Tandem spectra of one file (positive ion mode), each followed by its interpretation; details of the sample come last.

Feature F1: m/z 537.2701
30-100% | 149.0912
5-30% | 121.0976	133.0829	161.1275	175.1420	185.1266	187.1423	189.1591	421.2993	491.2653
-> Losses from the precursor: CH2O2 to 491.2653. Small ions: 149.0912 C5H13N2O3+. Eluted at 337 s.

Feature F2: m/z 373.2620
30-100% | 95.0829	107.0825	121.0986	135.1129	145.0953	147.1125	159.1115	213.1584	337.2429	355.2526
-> Losses from the precursor: H2O to 355.2526, 2 H2O to 337.2429. Eluted at 338 s.

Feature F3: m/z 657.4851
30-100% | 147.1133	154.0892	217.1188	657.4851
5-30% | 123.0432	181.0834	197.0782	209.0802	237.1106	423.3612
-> No confident match or formula. Eluted at 373 s.

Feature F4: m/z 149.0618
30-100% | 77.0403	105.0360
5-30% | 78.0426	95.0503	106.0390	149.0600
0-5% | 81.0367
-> Candidate ion formulas, none certain: C6H13O2S+ 0.39. Eluted at 387 s.

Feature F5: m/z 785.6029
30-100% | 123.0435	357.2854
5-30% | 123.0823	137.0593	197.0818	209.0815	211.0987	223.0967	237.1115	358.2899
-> Not annotated. Eluted at 389 s.

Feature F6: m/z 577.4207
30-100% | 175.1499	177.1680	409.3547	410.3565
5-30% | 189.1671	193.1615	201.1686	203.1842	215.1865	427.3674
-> Fragments: 427.3674 C28H47N2O+, 175.1499 C13H19+. Tentative composition C33H57N2O6+. (p = 0.54). Eluted at 399 s.

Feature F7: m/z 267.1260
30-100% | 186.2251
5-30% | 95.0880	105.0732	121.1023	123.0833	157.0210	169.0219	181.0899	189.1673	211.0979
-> Losses from the precursor: C6H10O5 to 105.0732. Small ions: 121.1023 C9H13+. Eluted at 405 s.

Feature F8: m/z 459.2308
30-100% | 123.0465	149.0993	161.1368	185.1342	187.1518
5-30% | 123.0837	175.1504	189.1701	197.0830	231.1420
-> Candidate ion formulas, none certain: C25H35N2O4S+ 0.09. Eluted at 409 s.

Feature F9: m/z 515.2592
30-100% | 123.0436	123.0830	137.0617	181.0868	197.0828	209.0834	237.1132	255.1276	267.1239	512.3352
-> Unknown. Eluted at 440 s.

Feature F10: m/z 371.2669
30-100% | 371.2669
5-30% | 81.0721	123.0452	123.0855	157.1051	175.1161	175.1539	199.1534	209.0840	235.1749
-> No annotation. Eluted at 442 s.

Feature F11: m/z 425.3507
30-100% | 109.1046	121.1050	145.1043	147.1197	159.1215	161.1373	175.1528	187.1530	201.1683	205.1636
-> Not annotated. Eluted at 445 s.

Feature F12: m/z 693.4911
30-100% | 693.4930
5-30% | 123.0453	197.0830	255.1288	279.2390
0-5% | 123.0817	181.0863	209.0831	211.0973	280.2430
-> Not annotated. Eluted at 446 s.

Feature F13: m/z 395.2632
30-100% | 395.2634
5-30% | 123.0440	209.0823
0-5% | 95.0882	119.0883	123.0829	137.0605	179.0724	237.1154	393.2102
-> Not annotated. Eluted at 463 s.

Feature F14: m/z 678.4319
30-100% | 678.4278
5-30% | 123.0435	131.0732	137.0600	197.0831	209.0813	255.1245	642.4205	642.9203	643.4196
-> Candidate ion formulas, none certain: C34H65NO10P+ 0.13. Eluted at 477 s.

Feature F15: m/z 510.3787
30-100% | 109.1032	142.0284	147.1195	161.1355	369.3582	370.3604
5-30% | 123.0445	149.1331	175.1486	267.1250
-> Losses from the precursor: C2H8NO4P to 369.3582. Small ions: 149.1331 C11H17+, 109.1032 C8H13+. Eluted at 498 s.

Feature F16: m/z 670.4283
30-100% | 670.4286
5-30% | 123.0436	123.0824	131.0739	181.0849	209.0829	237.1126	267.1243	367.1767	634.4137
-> Candidate ion formulas, none certain: C32H65NO11P+ 0.25. Losses from the precursor: 2 H2O to 634.4137. Eluted at 504 s.

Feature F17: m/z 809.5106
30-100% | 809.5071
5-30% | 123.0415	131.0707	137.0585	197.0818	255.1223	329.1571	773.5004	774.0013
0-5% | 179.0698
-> Unknown. Eluted at 509 s.

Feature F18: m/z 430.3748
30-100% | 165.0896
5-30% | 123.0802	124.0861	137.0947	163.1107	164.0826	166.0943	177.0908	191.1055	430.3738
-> Tentative composition C29H49O2+. What was isolated is the M+1 isotope of that ion. Eluted at 659 s.

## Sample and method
Species: Homo sapiens
Mass spectrometer: maXis
Preparation in this study: Dry fecal swabs extracted with 90% ethanol, resuspended in 50% methanol; internal standards sulfonamides; C18 reverse-phase UHPLC, Bruker maXis Impact HD, positive ESI.
Sample: extract: 90% ethanol, resuspended in 50% methanol; material: feces (swab extract); method: C18 RP-UHPLC, positive ESI, Bruker maXis Impact HD
Title: feeding study
